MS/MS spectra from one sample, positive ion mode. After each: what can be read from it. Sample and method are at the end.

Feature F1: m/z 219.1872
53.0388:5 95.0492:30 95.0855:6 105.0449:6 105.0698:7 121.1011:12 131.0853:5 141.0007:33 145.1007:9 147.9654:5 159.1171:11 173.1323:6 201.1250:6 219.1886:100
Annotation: Low-mass fragments fit 173.1323 C13H17+, 159.1171 C12H15+, 131.0853 C10H11+, 121.1011 C9H13+, 105.0698 C8H9+, 105.0449 C6H5N2+, 95.0855 C7H11+, 53.0388 C4H5+. Formula: undetermined. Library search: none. It comes off at 5.0 min.

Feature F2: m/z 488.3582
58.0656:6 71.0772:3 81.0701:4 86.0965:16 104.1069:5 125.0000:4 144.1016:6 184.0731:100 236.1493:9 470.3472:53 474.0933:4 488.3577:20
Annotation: Losses from the precursor: H2O to 470.3472. Low-mass fragments fit 144.1016 C7H14NO2+, 86.0965 C5H12N+, 58.0656 C3H8N+. Formula: undetermined. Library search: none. It comes off at 5.0 min.

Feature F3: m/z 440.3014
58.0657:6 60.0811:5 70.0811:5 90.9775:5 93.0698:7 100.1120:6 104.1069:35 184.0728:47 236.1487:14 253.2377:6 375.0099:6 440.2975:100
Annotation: Low-mass fragments fit 104.1069 C5H14NO+, 100.1120 C6H14N+, 93.0698 C7H9+, 60.0811 C3H10N+, 58.0657 C3H8N+. Commonly read as 104.1069 (choline), though other structures fit. Formula: undetermined. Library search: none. It comes off at 5.1 min.

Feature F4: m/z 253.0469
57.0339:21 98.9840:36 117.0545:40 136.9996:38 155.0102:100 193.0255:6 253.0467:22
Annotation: Ranked ion formulas (unconfirmed): C8H14O7P+ (score 0.61, explains 87%); C13H10NaO4+ (score 0.26, explains 87%); C10H14KO5+ (score 0.09, explains 90%). If right, neutral C8H13O7P, [M+H]+. If C8H14O7P+: peaks explained: 193.0255 C6H10O5P+, 155.0102 C3H8O5P+, 136.9996 C3H6O4P+, 117.0545 C5H9O3+, 98.9840 H4O4P+, 57.0339 C3H5O+. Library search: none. It comes off at 5.7 min.

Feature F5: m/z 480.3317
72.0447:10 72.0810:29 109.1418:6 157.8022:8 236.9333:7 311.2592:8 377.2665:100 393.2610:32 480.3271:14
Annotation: Low-mass fragments fit 72.0810 C4H10N+, 72.0447 C3H6NO+. Formula: undetermined. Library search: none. It comes off at 6.0 min.

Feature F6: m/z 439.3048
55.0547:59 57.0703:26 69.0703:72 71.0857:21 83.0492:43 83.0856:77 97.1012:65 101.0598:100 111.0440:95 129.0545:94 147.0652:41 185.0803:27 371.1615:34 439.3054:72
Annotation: Ranked ion formulas (unconfirmed): C25H43O6+ (score 0.86, explains 90%). If C25H43O6+: assigned ions: 185.0803 C9H13O4+, 147.0652 C6H11O4+, 129.0545 C6H9O3+, 111.0440 C6H7O2+, 101.0598 C5H9O2+, 97.1012 C7H13+, 83.0856 C6H11+, 83.0492 C5H7O+, 71.0857 C5H11+, 69.0703 C5H9+, 57.0703 C4H9+, 55.0547 C4H7+. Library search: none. It comes off at 6.3 min.

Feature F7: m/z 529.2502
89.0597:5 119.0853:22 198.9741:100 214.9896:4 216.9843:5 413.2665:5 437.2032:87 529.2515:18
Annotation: Low-mass fragments fit 119.0853 C9H11+. Ranked ion formulas (unconfirmed): C23H37N4O10+ (score 0.16, explains 93%). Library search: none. It comes off at 6.4 min.

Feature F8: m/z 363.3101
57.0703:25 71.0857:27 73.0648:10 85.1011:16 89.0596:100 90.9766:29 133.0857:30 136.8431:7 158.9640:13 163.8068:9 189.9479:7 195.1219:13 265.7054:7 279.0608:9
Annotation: [M+H]+ of C20H42O5; a weak lead is 3,6,9,12-Tetraoxatetracosan-1-ol, CCCCCCCCCCCCOCCOCCOCCOCCO or something close to it. Class: Organooxygen compounds. Estimated probability 0.58. It comes off at 6.5 min.
Fragment ions: m/z 57.0703 C4H9+; m/z 71.0857 C5H11+; m/z 73.0648 C4H9O+; m/z 85.1011 C6H13+; m/z 195.1219 C8H19O5+
Structure candidates for C20H42O5 [M+H]+, most likely first: 3,6,9,12-Tetraoxatetracosan-1-ol, CCCCCCCCCCCCOCCOCCOCCOCCO, p=58%; 2-[2-[2-[2-(3-methylundecoxy)ethoxy]ethoxy]ethoxy]ethanol, CCCCCCCCC(C)CCOCCOCCOCCOCCO, p=4%; 2-[2-[2-[2-(5-methylundecoxy)ethoxy]ethoxy]ethoxy]ethanol, CCCCCCC(C)CCCCOCCOCCOCCOCCO, p=3%; not listed, p=35%

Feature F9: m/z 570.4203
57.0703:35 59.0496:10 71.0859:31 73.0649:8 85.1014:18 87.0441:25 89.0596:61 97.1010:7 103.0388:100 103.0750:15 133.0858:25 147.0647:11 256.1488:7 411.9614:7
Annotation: [M+NH4]+ of C28H56O10; a weak lead is CCCCCCCCCCCCOCCOCCOCCOCCOCCOCCOCCOCC(=O)O or something close to it. Class: Carboxylic acids and derivatives. Estimated probability 0.53. It comes off at 7.1 min.
Fragment ions: m/z 57.0703 C4H9+; m/z 59.0496 C3H7O+; m/z 71.0859 C5H11+; m/z 73.0649 C4H9O+; m/z 85.1014 C6H13+; m/z 87.0441 C4H7O2+; m/z 89.0596 C4H9O2+; m/z 97.1010 C7H13+; m/z 103.0388 C4H7O3+; m/z 103.0750 C5H11O2+; m/z 133.0858 C6H13O3+; m/z 147.0647 C6H11O4+
Structure candidates for C28H56O10 [M+NH4]+, most likely first: CCCCCCCCCCCCOCCOCCOCCOCCOCCOCCOCCOCC(=O)O, p=53%; not listed, p=47%

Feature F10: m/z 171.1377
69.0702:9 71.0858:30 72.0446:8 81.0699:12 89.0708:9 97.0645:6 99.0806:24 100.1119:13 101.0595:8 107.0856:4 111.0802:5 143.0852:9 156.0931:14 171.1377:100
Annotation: C10H19O2+; most likely C10H18O2 as [M+H]+. No structure assigned. Estimated probability 0.77. It comes off at 7.1 min.
Fragment ions: m/z 69.0702 C5H9+; m/z 71.0858 C5H11+; m/z 81.0699 C6H9+; m/z 97.0645 C6H9O+; m/z 99.0806 C6H11O+; m/z 101.0595 C5H9O2+; m/z 107.0856 C8H11+; m/z 111.0802 C7H11O+; m/z 171.1377 C10H19O2+ precursor

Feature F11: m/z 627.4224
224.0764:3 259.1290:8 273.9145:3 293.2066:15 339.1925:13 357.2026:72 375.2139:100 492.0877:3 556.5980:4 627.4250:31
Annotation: Best ion formula, uncertain: C36H60NaO7+. Estimated probability 0.82. It comes off at 7.3 min.
Fragment ions: m/z 339.1925 C20H28NaO3+; m/z 357.2026 C20H30NaO4+; m/z 375.2139 C20H32NaO5+; m/z 627.4250 C36H60NaO7+ precursor

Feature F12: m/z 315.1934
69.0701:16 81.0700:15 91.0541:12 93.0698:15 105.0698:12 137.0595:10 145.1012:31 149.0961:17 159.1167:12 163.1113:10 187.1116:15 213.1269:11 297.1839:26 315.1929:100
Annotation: Losses from the precursor: H2O to 297.1839. Low-mass fragments fit 163.1113 C11H15O+, 159.1167 C12H15+, 149.0961 C10H13O+, 145.1012 C11H13+, 105.0698 C8H9+, 93.0698 C7H9+, 91.0541 C7H7+, 81.0700 C6H9+, 69.0701 C5H9+. Commonly read as 91.0541 (benzyl or tropylium), though other structures fit. Formula: undetermined. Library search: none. It comes off at 7.3 min.

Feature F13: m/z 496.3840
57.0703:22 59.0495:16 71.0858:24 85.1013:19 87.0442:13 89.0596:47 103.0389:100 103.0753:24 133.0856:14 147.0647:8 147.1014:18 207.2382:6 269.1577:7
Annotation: [M+NH4]+ of C25H50O8; a weak lead is CCCCCCCCCCCCCOCCOCCOCCOCCOCCOCC(=O)O or something close to it. Class: Carboxylic acids and derivatives. Estimated probability 0.58. It comes off at 7.5 min.
Fragment ions: m/z 57.0703 C4H9+; m/z 59.0495 C3H7O+; m/z 71.0858 C5H11+; m/z 85.1013 C6H13+; m/z 87.0442 C4H7O2+; m/z 89.0596 C4H9O2+; m/z 103.0389 C4H7O3+; m/z 103.0753 C5H11O2+; m/z 133.0856 C6H13O3+; m/z 147.0647 C6H11O4+; m/z 147.1014 C7H15O3+
Structure candidates for C25H50O8 [M+NH4]+, most likely first: CCCCCCCCCCCCCOCCOCCOCCOCCOCCOCC(=O)O, p=58%; not listed, p=42%

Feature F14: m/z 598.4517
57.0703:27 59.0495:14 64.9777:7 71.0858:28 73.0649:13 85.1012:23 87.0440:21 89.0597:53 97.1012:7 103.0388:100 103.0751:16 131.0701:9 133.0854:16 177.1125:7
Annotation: [M+NH4]+ of C30H60O10; a weak lead is CCCCCCCCCCCCCCOCCOCCOCCOCCOCCOCCOCCOCC(=O)O or something close to it. Class: Carboxylic acids and derivatives. Estimated probability 0.58. It comes off at 7.8 min.
Fragment ions: m/z 57.0703 C4H9+; m/z 59.0495 C3H7O+; m/z 71.0858 C5H11+; m/z 73.0649 C4H9O+; m/z 85.1012 C6H13+; m/z 87.0440 C4H7O2+; m/z 89.0597 C4H9O2+; m/z 97.1012 C7H13+; m/z 103.0388 C4H7O3+; m/z 103.0751 C5H11O2+; m/z 131.0701 C6H11O3+; m/z 133.0854 C6H13O3+; m/z 177.1125 C8H17O4+
Structure candidates for C30H60O10 [M+NH4]+, most likely first: CCCCCCCCCCCCCCOCCOCCOCCOCCOCCOCCOCCOCC(=O)O, p=58%; not listed, p=42%

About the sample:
Source given for the study: environmental samples
Mass spectrometer: Q Exactive
This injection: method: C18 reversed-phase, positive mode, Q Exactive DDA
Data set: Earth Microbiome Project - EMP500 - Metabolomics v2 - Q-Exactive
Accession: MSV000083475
